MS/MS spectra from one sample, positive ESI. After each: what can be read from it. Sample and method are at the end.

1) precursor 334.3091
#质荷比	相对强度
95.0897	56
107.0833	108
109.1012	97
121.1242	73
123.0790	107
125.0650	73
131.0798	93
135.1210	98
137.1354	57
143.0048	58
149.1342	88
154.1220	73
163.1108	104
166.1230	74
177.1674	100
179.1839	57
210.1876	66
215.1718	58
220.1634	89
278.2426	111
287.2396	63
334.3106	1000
Tentative composition C22H40NO+. A better scan would help confirm this. RT = 12.6 min

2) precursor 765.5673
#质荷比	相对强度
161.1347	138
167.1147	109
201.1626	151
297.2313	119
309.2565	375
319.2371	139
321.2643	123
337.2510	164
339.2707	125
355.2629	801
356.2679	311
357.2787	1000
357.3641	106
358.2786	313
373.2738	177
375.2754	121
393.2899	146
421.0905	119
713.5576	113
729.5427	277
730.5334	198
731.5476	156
Ion formula C48H77O7+; adduct and structure open. RT = 12.8 min

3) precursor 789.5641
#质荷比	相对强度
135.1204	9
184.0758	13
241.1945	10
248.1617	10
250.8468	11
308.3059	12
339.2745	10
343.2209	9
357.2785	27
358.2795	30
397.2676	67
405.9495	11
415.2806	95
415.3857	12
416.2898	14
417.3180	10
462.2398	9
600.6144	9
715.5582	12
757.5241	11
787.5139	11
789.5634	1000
Tentative composition C48H78NaO7+. RT = 13.2 min

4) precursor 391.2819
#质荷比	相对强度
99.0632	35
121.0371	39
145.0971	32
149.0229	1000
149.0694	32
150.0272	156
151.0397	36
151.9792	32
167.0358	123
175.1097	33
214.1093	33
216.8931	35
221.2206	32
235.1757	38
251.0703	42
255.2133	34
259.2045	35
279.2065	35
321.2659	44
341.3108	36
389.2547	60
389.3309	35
Tentative composition C22H40NaO4+. RT = 13.5 min

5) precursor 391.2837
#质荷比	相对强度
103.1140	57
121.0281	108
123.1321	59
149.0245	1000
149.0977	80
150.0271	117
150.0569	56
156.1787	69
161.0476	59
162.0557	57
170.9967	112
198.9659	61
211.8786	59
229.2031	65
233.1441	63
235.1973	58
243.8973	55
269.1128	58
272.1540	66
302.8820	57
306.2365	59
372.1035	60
[M+H]+ of C24H38O4; a weak lead is Dioctyl Phthalate, CCCCCCCCOC(=O)c1ccccc1C(=O)OCCCCCCCC or something close to it. (p = 0.58). RT = 13.5 min.
Ranked candidates for C24H38O4 [M+H]+: 2-O-octan-3-yl 1-O-octyl benzene-1,2-dicarboxylate, CCCCCCCCOC(=O)c1ccccc1C(=O)OC(CC)CCCCC, p=0.06; Dioctyl Phthalate, CCCCCCCCOC(=O)c1ccccc1C(=O)OCCCCCCCC, p=0.05; Di-n-2-propylpentylphthalate, CCCC(CCC)COC(=O)c1ccccc1C(=O)OCC(CCC)CCC, p=0.04; something else, p=0.85

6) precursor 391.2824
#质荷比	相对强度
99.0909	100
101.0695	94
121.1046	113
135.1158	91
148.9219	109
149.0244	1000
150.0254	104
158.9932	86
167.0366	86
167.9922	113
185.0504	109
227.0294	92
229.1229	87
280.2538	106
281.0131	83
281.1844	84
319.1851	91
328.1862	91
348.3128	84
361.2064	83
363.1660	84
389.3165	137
Tentative composition C22H40NaO4+. RT = 13.6 min

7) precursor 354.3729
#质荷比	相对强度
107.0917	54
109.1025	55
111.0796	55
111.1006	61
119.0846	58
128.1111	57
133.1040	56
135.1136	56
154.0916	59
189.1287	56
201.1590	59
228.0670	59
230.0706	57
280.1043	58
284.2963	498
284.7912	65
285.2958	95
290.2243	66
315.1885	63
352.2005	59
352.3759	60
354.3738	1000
Tentative composition C23H48NO+. RT = 13.8 min

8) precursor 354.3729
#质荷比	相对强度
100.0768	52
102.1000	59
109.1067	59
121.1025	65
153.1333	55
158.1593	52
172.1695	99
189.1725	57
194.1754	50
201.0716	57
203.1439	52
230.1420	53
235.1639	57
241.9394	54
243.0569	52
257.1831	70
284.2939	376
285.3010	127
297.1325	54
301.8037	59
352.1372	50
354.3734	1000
Tentative composition C23H48NO+. RT = 13.9 min

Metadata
Source: Homo sapiens
Mass spectrometer: maXis
Study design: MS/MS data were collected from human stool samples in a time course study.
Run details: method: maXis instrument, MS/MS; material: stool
Data set: Human Stool Study from Human Stool
